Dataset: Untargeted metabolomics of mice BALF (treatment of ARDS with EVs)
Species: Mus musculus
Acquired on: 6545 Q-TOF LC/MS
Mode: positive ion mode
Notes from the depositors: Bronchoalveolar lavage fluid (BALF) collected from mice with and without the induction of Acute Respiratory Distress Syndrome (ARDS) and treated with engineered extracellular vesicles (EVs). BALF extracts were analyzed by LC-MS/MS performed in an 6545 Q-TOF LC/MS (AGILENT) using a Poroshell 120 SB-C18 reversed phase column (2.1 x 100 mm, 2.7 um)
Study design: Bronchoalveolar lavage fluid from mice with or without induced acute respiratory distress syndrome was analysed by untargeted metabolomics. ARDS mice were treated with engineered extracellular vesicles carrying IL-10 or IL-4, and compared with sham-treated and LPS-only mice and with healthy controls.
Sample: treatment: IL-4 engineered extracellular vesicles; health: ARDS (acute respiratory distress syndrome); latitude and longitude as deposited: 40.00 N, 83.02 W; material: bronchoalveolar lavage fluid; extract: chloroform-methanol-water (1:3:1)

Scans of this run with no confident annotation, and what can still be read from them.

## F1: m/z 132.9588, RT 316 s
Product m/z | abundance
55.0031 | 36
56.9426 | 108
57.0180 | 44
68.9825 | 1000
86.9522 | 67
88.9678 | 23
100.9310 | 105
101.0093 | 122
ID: Reads as inorganic or metal-containing ion.

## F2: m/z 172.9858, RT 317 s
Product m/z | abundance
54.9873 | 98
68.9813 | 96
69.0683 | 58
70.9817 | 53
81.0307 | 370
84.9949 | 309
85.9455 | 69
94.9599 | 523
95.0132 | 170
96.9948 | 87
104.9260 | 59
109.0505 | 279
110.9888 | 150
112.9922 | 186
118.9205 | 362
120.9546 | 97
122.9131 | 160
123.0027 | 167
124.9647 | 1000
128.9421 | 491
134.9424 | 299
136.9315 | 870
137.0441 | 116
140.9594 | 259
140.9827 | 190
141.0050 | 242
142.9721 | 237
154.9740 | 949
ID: Reads as inorganic or metal-containing ion. This scan alone may not settle the call.

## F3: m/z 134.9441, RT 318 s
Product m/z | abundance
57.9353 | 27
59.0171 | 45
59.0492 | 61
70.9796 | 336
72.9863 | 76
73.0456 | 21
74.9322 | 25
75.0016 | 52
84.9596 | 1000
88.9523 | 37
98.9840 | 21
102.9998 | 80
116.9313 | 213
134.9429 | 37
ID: Reads as inorganic or metal-containing ion.

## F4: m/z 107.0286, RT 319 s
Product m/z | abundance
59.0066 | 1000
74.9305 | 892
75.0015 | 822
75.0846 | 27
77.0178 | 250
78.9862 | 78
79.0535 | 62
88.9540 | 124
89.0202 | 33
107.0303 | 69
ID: Neutral losses: CH2O to 77.0178, CH4O to 75.0015.

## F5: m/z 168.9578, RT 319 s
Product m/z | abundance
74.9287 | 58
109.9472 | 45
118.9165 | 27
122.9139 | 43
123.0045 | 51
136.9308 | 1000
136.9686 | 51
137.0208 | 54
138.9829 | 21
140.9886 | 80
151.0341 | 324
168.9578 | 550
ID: Reads as inorganic or metal-containing ion. This scan alone may not settle the call.

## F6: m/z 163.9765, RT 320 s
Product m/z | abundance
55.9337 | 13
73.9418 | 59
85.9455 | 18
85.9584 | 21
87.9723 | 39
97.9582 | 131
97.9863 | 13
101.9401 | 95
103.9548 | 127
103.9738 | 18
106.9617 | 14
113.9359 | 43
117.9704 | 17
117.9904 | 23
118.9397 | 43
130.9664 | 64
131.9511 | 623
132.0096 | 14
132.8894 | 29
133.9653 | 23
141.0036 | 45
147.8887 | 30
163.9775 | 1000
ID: Reads as inorganic or metal-containing ion.

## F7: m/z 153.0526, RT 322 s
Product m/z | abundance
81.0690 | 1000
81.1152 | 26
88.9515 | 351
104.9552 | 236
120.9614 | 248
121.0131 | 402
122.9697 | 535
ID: Likely formula C6H10O3 ([M+Na]+, ion C6H10NaO3+). Much of the strong signal is not assigned to this ion.

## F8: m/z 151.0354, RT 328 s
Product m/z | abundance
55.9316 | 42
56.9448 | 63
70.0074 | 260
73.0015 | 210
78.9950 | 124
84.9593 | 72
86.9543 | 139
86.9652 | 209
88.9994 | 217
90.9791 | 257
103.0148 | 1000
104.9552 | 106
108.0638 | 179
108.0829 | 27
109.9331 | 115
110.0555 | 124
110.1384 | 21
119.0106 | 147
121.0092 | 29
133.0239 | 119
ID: Neutral losses: H2O to 133.0239. Tentative formulas, best first: C3H7N2O5+ (24% of fragment height).

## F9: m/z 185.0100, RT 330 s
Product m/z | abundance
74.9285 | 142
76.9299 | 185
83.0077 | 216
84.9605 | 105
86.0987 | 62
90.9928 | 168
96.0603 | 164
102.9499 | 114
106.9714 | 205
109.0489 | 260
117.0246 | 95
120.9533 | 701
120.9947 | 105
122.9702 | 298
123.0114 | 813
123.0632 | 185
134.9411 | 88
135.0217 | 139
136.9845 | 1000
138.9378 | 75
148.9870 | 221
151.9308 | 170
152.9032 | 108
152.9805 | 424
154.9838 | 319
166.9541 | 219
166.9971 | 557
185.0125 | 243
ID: Neutral losses: CH2O2 + H2O to 120.9947.

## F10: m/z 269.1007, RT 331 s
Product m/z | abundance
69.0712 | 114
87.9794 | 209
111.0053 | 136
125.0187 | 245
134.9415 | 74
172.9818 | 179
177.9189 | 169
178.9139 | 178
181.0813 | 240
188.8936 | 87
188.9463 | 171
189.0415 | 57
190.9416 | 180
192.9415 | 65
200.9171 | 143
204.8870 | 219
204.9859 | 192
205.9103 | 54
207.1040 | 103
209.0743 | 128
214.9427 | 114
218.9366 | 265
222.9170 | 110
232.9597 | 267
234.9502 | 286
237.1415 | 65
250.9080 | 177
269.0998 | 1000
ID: Tentative composition C11H18NaO6+. The call may need more than this one scan. Much of the strong signal is not assigned to this ion.

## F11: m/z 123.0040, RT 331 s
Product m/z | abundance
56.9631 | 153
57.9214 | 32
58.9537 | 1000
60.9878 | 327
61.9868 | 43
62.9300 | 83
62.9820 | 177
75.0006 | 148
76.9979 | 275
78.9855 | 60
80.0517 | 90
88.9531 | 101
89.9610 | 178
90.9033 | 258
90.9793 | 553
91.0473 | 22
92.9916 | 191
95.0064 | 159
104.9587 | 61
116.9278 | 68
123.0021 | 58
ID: Neutral losses: CH2O2 to 76.9979, CH4S to 75.0006, C2H4O2 to 62.9820.

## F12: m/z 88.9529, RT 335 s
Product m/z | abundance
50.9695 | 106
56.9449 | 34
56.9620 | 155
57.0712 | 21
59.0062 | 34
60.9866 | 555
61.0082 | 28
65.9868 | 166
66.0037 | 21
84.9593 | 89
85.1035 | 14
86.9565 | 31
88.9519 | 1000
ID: Reads as inorganic or metal-containing ion.

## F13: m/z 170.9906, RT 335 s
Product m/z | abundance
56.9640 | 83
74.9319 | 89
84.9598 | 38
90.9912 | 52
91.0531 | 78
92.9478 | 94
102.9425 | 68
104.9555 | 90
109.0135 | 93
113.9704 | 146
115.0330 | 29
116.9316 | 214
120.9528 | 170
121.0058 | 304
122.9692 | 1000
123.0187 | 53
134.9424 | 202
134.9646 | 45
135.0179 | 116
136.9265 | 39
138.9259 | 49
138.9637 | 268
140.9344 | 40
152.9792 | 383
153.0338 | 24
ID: Reads as inorganic or metal-containing ion.

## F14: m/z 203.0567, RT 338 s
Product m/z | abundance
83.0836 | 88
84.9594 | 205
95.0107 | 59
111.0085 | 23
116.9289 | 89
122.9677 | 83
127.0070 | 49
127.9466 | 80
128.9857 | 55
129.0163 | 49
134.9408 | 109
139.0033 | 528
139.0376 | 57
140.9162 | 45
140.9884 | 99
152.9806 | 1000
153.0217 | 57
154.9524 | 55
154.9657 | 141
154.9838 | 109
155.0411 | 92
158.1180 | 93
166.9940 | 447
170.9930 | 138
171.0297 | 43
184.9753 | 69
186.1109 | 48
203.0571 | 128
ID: The ion is C8H11O6+. This scan alone may not settle the call. Much of the strong signal is not assigned to this ion.

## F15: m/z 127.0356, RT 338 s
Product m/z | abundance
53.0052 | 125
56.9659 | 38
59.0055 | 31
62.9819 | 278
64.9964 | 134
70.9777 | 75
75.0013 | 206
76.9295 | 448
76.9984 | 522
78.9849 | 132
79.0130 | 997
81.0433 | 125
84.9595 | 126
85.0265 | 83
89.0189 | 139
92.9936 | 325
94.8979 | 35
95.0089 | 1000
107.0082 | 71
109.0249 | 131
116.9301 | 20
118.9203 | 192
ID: Reads as magnesium adduct ion (MgC3H7N2O2+).
